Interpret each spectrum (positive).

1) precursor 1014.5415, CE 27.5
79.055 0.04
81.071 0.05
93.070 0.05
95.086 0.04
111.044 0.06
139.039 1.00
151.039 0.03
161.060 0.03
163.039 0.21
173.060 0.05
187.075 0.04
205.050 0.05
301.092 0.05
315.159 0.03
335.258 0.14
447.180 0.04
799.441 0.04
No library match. No confident formula. Low-mass fragments fit 139.039 C7H7O3+, 111.044 C6H7O2+.

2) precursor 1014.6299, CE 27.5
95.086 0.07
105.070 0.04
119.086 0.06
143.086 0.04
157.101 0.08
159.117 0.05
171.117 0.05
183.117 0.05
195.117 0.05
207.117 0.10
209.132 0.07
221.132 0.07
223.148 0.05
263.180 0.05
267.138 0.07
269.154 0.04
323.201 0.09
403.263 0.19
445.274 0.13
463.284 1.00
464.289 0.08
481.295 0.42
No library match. No confident formula. Low-mass fragments fit 159.117 C12H15+, 157.101 C12H13+, 119.086 C9H11+, 95.086 C7H11+.

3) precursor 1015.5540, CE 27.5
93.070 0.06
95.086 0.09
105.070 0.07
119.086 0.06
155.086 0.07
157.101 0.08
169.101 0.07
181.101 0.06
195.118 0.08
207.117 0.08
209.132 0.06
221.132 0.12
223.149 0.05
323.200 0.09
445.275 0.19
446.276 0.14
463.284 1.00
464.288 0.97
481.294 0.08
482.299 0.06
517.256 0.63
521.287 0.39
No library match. No confident formula. Low-mass fragments fit 169.101 C13H13+, 157.101 C12H13+, 155.086 C12H11+, 119.086 C9H11+, 105.070 C8H9+, 95.086 C7H11+, 93.070 C7H9+.

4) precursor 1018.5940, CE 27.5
79.055 0.63 = C6H7+
81.071 0.78 = C6H9+
85.029 0.30 = C4H5O2+
91.055 0.39 = C7H7+
93.070 0.57 = C7H9+
95.086 0.52 = C7H11+
105.070 0.21 = C8H9+
107.086 0.35 = C8H11+
109.102 0.77 = C8H13+
119.086 0.22 = C9H11+
121.101 0.23 = C9H13+
131.086 0.14 = C10H11+
135.117 0.19 = C10H15+
145.101 0.14 = C11H13+
173.117 0.20 = C9H17O3+
229.143 0.53 = C12H21O4+
261.221 0.22 = C18H29O+
301.164 0.15 = C15H25O6+
335.258 1.00 = C21H35O3+
399.238 0.14 = C21H35O7+
489.358 0.27 = C30H49O5+
659.452 0.33 = C39H63O8+
Best ion formula, uncertain: C51H88NO19+. Confidence 0.63.

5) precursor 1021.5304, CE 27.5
91.055 0.11 = C7H7+
105.070 0.10 = C8H9+
119.086 0.09 = C9H11+
131.086 0.07 = C10H11+
147.080 0.25 = C10H11O+
155.085 0.10 = C12H11+
157.101 0.08 = C12H13+
159.081 0.07 = C11H11O+
169.101 0.09 = C13H13+
193.102 0.07 = C15H13+
211.149 0.07 = C16H19+
239.107 0.07 = C16H15O2+
239.143 0.07 = C17H19O+
411.231 0.07
429.244 0.14 = C29H33O3+
432.229 0.09
439.227 0.11 = C30H31O3+
447.253 0.51 = C29H35O4+
457.237 0.29 = C30H33O4+
475.248 1.00 = C30H35O5+
476.251 0.07
493.257 0.21
Best ion formula, uncertain: C60H77O14+. Confidence 0.61.

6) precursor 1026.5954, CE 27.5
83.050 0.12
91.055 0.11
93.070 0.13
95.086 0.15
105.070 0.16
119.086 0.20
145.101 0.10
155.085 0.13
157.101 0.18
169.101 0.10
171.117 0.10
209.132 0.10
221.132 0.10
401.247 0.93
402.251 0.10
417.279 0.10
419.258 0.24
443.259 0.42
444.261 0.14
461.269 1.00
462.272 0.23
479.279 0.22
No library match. No confident formula. Low-mass fragments fit 171.117 C13H15+, 169.101 C13H13+, 157.101 C12H13+, 155.085 C12H11+, 145.101 C11H13+, 119.086 C9H11+, 105.070 C8H9+, 95.086 C7H11+, 93.070 C7H9+, 91.055 C7H7+, 83.050 C5H7O+.

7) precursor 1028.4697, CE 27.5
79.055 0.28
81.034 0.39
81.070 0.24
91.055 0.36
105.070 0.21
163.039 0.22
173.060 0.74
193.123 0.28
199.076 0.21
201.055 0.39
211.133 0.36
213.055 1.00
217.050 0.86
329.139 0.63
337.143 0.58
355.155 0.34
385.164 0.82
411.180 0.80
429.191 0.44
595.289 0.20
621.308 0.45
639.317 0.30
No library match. No confident formula. Low-mass fragments fit 105.070 C8H9+, 91.055 C7H7+, 81.070 C6H9+. Commonly read as 91.055 (benzyl or tropylium), though other structures fit.

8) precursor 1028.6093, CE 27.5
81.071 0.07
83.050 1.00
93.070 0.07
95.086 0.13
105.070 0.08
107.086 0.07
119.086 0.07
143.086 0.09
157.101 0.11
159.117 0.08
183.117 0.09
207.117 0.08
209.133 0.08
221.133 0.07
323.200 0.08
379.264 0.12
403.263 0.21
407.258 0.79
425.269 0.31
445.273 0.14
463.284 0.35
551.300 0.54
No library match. No confident formula. Low-mass fragments fit 159.117 C12H15+, 157.101 C12H13+, 143.086 C11H11+, 119.086 C9H11+, 107.086 C8H11+, 105.070 C8H9+, 95.086 C7H11+, 93.070 C7H9+.

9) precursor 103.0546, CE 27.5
50.016 0.01
51.024 0.03 = C4H3+ (C4H4 lost)
53.039 0.23 = C4H5+ (C4H2 lost)
55.019 0.01
77.039 0.07 = C6H5+ (C2H2 lost)
81.034 0.02
95.050 0.26
103.055 1.00 = precursor
Best ion formula, uncertain: C8H7+. The call may need more than this one scan. Confidence 0.62.

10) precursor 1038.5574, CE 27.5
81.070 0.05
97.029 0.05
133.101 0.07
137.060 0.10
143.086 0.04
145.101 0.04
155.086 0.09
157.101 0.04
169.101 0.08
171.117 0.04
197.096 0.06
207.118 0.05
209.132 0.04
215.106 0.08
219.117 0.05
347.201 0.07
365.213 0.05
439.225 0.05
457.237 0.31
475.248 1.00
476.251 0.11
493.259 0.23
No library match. No confident formula. Low-mass fragments fit 169.101 C13H13+, 155.086 C12H11+, 133.101 C10H13+, 97.029 C5H5O2+, 81.070 C6H9+.

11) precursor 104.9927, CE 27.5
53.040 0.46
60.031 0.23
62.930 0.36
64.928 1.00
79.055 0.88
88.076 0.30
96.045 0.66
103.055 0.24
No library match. No confident formula.

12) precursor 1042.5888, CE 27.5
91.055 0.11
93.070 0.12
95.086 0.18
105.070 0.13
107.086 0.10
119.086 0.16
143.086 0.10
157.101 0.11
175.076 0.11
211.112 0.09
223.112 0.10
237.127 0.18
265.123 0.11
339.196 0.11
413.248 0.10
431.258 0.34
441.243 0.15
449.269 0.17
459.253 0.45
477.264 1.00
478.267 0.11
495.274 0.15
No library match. No confident formula. Low-mass fragments fit 157.101 C12H13+, 143.086 C11H11+, 119.086 C9H11+, 107.086 C8H11+, 105.070 C8H9+, 95.086 C7H11+, 93.070 C7H9+, 91.055 C7H7+.

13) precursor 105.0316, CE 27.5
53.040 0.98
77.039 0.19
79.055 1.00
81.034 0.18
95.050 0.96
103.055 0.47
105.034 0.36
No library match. No confident formula.

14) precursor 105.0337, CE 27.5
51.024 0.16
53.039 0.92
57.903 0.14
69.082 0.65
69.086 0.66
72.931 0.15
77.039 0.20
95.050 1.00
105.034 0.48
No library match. No confident formula. Precursor loses CO to 77.039.

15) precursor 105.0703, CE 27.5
51.024 0.02
53.039 0.14 = C4H5+ (C4H4 lost)
69.095 0.04
77.039 0.04 = C6H5+ (C2H4 lost)
79.055 0.56 = C6H7+ (C2H2 lost)
95.050 0.16
103.055 0.30
105.070 1.00 = precursor
Best ion formula, uncertain: C8H9+. The call may need more than this one scan. Confidence 0.52.

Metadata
Organism listed for the study: Schisandra chinensis
MS platform: Q Exactive
Dataset: Reference metabolome of Schisandra chinensis, several tissues, redundant spectra removed
